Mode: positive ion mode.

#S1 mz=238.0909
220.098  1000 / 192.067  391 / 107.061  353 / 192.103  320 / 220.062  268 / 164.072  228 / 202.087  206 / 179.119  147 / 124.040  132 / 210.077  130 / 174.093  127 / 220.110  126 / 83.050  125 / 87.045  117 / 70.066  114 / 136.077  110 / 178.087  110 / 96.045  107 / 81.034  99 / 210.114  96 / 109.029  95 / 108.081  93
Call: By mass alone: 136.077 C8H10NO+, 124.040 C6H6NO2+, 109.029 C6H5O2+, 108.081 C7H10N+, 96.045 C5H6NO+, 87.045 C4H7O2+, 83.050 C5H7O+, 81.034 C5H5O+, 70.066 C4H8N+. No confident formula. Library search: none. Energy setting: 30.

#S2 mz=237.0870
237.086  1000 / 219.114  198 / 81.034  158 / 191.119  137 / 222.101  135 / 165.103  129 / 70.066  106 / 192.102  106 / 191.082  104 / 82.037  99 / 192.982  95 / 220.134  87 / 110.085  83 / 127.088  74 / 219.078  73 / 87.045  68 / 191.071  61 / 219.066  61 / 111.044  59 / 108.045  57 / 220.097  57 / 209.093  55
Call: Neutral losses: H2O to 219.078, CO to 209.093, CH2O2 to 191.082, C5H7NO3 to 108.045. By mass alone: 165.103 C9H13N2O+, 127.088 C6H11N2O+, 111.044 C6H7O2+, 108.045 C6H6NO+, 87.045 C4H7O2+, 81.034 C5H5O+, 70.066 C4H8N+. Commonly read as 70.066 (proline immonium), though other structures fit. No confident formula. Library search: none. Energy setting: 30.

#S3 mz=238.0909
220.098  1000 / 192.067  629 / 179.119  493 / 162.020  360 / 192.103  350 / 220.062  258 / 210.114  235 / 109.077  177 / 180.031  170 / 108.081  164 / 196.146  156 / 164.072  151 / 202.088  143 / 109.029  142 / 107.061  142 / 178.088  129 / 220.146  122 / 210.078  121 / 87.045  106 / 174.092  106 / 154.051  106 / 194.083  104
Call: By mass alone: 109.029 C6H5O2+, 108.081 C7H10N+, 87.045 C4H7O2+. No confident formula. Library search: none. Energy setting: 30.

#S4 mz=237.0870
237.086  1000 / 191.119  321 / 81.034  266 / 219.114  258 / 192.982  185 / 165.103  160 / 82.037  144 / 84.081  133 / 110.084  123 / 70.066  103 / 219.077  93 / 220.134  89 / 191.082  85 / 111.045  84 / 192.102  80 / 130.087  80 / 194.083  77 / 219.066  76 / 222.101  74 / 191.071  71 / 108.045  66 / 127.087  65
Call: Ion formula probably C11H13N2O4+. This spectrum alone may not be enough to confirm it. Estimated probability 0.51. Energy setting: 30.
Annotated peaks: 70.066 C4H8N+ | 81.034 C5H5O+ | 84.081 C5H10N+ | 108.045 C6H6NO+ | 111.045 C6H7O2+ | 165.103 C9H13N2O+ | 191.082 C10H11N2O2+ | 194.083 C10H12NO3+ | 219.077 C11H11N2O3+ | 237.086 C11H13N2O4+ precursor

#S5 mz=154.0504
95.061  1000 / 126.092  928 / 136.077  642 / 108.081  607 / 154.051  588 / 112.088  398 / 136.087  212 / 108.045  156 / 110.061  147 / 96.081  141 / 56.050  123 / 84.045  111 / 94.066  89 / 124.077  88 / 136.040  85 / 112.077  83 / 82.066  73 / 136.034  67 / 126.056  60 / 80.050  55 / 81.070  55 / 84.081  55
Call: C7H8NO3+; most likely C7H7NO3 as [M+H]+. No structure assigned. Energy setting: 40.

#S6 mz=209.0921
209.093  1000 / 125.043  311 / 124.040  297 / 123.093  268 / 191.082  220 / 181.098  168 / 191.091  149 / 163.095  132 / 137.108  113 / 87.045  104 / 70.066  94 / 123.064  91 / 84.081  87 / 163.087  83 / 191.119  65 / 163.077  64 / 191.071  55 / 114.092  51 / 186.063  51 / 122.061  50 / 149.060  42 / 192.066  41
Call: C10H13N2O3+; most likely C10H12N2O3 as [M+H]+. No structure assigned. Estimated probability 0.83. Energy setting: 30.
Annotated peaks: 70.066 C4H8N+ | 84.081 C5H10N+ | 87.045 C4H7O2+ | 122.061 C7H8NO+ | 123.093 C7H11N2+ | 124.040 C6H6NO2+ | 137.108 C8H13N2+ | 149.060 C9H9O2+ | 163.087 C9H11N2O+ | 181.098 C9H13N2O2+ | 191.082 C10H11N2O2+ | 192.066 C10H10NO3+ | 209.093 C10H13N2O3+ precursor

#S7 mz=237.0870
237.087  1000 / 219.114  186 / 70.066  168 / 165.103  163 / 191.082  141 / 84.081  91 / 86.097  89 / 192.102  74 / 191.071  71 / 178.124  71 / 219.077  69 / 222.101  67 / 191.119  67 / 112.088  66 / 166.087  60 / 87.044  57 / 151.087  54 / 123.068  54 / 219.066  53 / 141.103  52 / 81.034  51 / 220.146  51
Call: Ion formula probably C11H13N2O4+. This spectrum alone may not be enough to confirm it. Estimated probability 0.53. Energy setting: 30.
Annotated peaks: 70.066 C4H8N+ | 81.034 C5H5O+ | 84.081 C5H10N+ | 87.044 C4H7O2+ | 123.068 C7H9NO+• | 151.087 C8H11N2O+ | 165.103 C9H13N2O+ | 166.087 C9H12NO2+ | 191.082 C10H11N2O2+ | 219.077 C11H11N2O3+ | 237.087 C11H13N2O4+ precursor

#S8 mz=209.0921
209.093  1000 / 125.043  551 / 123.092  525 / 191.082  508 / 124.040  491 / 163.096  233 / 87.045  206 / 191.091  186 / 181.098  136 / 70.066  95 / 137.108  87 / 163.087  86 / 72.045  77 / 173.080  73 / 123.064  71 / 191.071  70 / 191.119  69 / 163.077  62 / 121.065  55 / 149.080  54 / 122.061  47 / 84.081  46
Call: C10H13N2O3+; most likely C10H12N2O3 as [M+H]+. No structure assigned. Estimated probability 0.83. Energy setting: 30.
Annotated peaks: 70.066 C4H8N+ | 72.045 C3H6NO+ | 84.081 C5H10N+ | 87.045 C4H7O2+ | 121.065 C8H9O+ | 122.061 C7H8NO+ | 123.092 C7H11N2+ | 124.040 C6H6NO2+ | 137.108 C8H13N2+ | 163.087 C9H11N2O+ | 181.098 C9H13N2O2+ | 191.082 C10H11N2O2+ | 209.093 C10H13N2O3+ precursor

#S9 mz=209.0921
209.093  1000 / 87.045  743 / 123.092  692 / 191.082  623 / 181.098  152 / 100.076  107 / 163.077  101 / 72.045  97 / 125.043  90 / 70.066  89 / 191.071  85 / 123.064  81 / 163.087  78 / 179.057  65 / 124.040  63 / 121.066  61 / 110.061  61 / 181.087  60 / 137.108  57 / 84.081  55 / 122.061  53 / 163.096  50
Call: C10H13N2O3+; most likely C10H12N2O3 as [M+H]+. No structure assigned. Estimated probability 0.81. Energy setting: 30.
Annotated peaks: 70.066 C4H8N+ | 72.045 C3H6NO+ | 84.081 C5H10N+ | 87.045 C4H7O2+ | 100.076 C5H10NO+ | 110.061 C6H8NO+ | 121.066 C8H9O+ | 122.061 C7H8NO+ | 123.092 C7H11N2+ | 124.040 C6H6NO2+ | 137.108 C8H13N2+ | 163.087 C9H11N2O+ | 181.098 C9H13N2O2+ | 191.082 C10H11N2O2+ | 209.093 C10H13N2O3+ precursor

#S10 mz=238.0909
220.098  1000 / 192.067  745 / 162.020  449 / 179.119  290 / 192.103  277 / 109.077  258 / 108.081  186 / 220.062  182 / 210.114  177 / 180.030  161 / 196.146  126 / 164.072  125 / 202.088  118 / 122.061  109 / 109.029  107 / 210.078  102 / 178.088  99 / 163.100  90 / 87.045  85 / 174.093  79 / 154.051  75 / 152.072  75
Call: By mass alone: 152.072 C8H10NO2+, 122.061 C7H8NO+, 109.029 C6H5O2+, 108.081 C7H10N+, 87.045 C4H7O2+. No confident formula. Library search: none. Energy setting: 30.

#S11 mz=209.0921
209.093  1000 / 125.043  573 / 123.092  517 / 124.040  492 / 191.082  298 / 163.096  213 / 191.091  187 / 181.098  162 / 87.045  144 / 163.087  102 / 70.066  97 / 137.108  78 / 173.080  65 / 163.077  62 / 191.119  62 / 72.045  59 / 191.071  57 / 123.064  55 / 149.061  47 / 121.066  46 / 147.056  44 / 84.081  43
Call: C10H13N2O3+; most likely C10H12N2O3 as [M+H]+. No structure assigned. Estimated probability 0.83. Energy setting: 30.
Annotated peaks: 70.066 C4H8N+ | 72.045 C3H6NO+ | 84.081 C5H10N+ | 87.045 C4H7O2+ | 121.066 C8H9O+ | 123.092 C7H11N2+ | 124.040 C6H6NO2+ | 137.108 C8H13N2+ | 147.056 C8H7N2O+ | 149.061 C9H9O2+ | 163.087 C9H11N2O+ | 181.098 C9H13N2O2+ | 191.082 C10H11N2O2+ | 209.093 C10H13N2O3+ precursor

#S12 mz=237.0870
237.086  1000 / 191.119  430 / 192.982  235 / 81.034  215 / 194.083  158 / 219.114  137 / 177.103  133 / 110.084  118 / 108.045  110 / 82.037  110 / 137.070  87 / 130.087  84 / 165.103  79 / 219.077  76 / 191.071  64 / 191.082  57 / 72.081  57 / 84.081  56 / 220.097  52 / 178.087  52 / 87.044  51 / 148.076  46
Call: Neutral losses: H2O to 219.077, HNCO to 194.083, CH2O2 to 191.082, C5H7NO3 to 108.045. By mass alone: 165.103 C9H13N2O+, 148.076 C9H10NO+, 130.087 C6H12NO2+, 108.045 C6H6NO+, 87.044 C4H7O2+, 84.081 C5H10N+, 81.034 C5H5O+, 72.081 C4H10N+. No confident formula. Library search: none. Energy setting: 30.

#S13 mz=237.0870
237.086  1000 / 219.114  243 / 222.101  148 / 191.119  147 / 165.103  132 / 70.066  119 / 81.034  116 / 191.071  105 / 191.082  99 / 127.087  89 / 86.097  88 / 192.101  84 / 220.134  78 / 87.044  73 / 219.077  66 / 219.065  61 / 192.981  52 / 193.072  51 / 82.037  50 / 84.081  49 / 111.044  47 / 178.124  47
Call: Neutral losses: H2O to 219.077, CH2O2 to 191.082. By mass alone: 165.103 C9H13N2O+, 127.087 C6H11N2O+, 111.044 C6H7O2+, 87.044 C4H7O2+, 86.097 C5H12N+, 84.081 C5H10N+, 81.034 C5H5O+, 70.066 C4H8N+. Commonly read as 86.097 (leucine or isoleucine immonium), 84.081 (lysine or pipecolate immonium), 70.066 (proline immonium), though other structures fit. No confident formula. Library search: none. Energy setting: 30.

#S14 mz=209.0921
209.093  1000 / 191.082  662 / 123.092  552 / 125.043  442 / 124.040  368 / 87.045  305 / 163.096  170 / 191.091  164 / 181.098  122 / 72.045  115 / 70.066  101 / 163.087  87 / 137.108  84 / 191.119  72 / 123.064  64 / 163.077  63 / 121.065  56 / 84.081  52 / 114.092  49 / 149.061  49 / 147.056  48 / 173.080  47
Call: C10H13N2O3+; most likely C10H12N2O3 as [M+H]+. No structure assigned. Estimated probability 0.83. Energy setting: 30.
Annotated peaks: 70.066 C4H8N+ | 72.045 C3H6NO+ | 84.081 C5H10N+ | 87.045 C4H7O2+ | 121.065 C8H9O+ | 123.092 C7H11N2+ | 124.040 C6H6NO2+ | 137.108 C8H13N2+ | 147.056 C8H7N2O+ | 149.061 C9H9O2+ | 163.087 C9H11N2O+ | 181.098 C9H13N2O2+ | 191.082 C10H11N2O2+ | 209.093 C10H13N2O3+ precursor

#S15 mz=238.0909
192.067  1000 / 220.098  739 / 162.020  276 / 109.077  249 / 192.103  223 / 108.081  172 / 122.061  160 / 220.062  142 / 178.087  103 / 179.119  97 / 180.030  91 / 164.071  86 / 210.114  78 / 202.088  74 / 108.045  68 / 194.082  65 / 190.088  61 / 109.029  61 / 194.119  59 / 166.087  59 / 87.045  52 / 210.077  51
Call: By mass alone: 166.087 C9H12NO2+, 122.061 C7H8NO+, 109.029 C6H5O2+, 108.081 C7H10N+, 108.045 C6H6NO+, 87.045 C4H7O2+. No confident formula. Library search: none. Energy setting: 30.

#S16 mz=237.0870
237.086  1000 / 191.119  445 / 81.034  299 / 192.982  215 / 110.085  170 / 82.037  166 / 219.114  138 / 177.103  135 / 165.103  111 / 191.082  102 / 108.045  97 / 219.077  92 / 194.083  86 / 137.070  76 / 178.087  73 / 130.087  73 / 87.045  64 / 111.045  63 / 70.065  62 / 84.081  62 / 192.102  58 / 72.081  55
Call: Neutral losses: H2O to 219.077, HNCO to 194.083, CH2O2 to 191.082, C5H7NO3 to 108.045. By mass alone: 165.103 C9H13N2O+, 130.087 C6H12NO2+, 111.045 C6H7O2+, 108.045 C6H6NO+, 87.045 C4H7O2+, 84.081 C5H10N+, 81.034 C5H5O+, 72.081 C4H10N+, 70.065 C4H8N+. No confident formula. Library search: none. Energy setting: 30.

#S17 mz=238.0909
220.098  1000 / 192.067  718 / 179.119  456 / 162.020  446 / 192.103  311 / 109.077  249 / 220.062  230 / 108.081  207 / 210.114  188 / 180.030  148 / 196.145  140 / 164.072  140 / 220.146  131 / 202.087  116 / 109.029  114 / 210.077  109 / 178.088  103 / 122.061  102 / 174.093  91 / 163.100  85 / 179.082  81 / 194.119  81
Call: By mass alone: 122.061 C7H8NO+, 109.029 C6H5O2+, 108.081 C7H10N+. No confident formula. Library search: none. Energy setting: 30.

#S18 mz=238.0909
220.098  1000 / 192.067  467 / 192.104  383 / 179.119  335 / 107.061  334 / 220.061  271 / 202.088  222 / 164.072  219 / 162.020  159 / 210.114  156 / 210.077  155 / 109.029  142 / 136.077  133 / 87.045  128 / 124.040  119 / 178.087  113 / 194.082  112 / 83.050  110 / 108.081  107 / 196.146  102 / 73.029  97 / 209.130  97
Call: By mass alone: 136.077 C8H10NO+, 124.040 C6H6NO2+, 109.029 C6H5O2+, 108.081 C7H10N+, 87.045 C4H7O2+, 83.050 C5H7O+, 73.029 C3H5O2+. No confident formula. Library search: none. Energy setting: 30.

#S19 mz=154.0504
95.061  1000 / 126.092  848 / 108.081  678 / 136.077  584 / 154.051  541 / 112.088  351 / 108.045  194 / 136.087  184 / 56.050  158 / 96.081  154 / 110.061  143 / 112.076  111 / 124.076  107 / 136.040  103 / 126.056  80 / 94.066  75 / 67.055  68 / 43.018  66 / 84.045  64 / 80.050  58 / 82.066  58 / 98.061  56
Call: C7H8NO3+; most likely C7H7NO3 as [M+H]+. No structure assigned. Energy setting: 40.

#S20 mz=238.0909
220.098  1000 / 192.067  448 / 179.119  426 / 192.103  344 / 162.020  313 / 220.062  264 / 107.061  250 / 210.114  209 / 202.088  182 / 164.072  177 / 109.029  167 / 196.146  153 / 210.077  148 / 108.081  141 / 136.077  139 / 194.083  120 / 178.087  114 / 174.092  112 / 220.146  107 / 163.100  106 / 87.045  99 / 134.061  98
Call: By mass alone: 136.077 C8H10NO+, 109.029 C6H5O2+, 108.081 C7H10N+, 87.045 C4H7O2+. No confident formula. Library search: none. Energy setting: 30.

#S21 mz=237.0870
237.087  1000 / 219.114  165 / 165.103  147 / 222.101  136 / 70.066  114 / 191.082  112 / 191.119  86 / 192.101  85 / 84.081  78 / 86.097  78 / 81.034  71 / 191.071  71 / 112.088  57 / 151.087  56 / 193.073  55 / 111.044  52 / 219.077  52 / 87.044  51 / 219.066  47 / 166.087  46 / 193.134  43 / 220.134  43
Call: Neutral losses: H2O to 219.077, CH2O2 to 191.082, C3H2O3 to 151.087. By mass alone: 165.103 C9H13N2O+, 151.087 C8H11N2O+, 111.044 C6H7O2+, 87.044 C4H7O2+, 86.097 C5H12N+, 84.081 C5H10N+, 81.034 C5H5O+, 70.066 C4H8N+. Commonly read as 86.097 (leucine or isoleucine immonium), 84.081 (lysine or pipecolate immonium), 70.066 (proline immonium), though other structures fit. No confident formula. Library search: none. Energy setting: 30.

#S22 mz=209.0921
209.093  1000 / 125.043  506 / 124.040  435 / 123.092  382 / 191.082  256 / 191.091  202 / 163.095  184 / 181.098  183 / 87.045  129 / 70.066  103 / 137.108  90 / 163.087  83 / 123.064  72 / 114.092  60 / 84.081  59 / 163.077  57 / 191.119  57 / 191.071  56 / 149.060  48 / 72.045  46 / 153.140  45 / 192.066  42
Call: C10H13N2O3+; most likely C10H12N2O3 as [M+H]+. No structure assigned. Estimated probability 0.83. Energy setting: 30.
Annotated peaks: 70.066 C4H8N+ | 72.045 C3H6NO+ | 84.081 C5H10N+ | 87.045 C4H7O2+ | 123.092 C7H11N2+ | 124.040 C6H6NO2+ | 137.108 C8H13N2+ | 149.060 C9H9O2+ | 163.087 C9H11N2O+ | 181.098 C9H13N2O2+ | 191.082 C10H11N2O2+ | 192.066 C10H10NO3+ | 209.093 C10H13N2O3+ precursor

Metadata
Mass spectrometer: Thermo Orbitrap Exploris 480
Study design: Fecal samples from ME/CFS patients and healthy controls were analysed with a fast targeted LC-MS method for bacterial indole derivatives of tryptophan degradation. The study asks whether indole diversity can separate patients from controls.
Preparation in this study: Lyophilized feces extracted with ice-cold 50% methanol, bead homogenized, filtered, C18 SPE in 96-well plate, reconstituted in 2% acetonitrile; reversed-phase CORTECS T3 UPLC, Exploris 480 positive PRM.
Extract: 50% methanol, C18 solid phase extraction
Clinical group: ME/CFS patient
Material: feces
Run details: sample source: Fecal sample
Title: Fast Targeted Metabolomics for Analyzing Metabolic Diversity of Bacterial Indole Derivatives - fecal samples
